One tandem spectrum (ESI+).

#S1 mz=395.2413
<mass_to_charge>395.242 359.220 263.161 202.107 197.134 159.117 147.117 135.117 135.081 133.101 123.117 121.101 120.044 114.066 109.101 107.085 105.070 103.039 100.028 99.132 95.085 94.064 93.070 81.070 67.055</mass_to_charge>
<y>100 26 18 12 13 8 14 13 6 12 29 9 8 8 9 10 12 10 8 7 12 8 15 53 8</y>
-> Best ion formula, uncertain: C20H36NaO6+. Another ion of the same compound would help confirm this. RT = 4.7 min

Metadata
Sample origin: Homo sapiens
Mass spectrometer: Q Exactive
Preparation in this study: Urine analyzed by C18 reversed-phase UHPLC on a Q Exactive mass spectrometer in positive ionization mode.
Run details: clinical group: healthy; material: urine; method: C18 RP-UHPLC positive mode, Q Exactive
Title: SEED Grants - - Urine
Keywords: GNPS, Urine, SEED Grants, Metabolomics
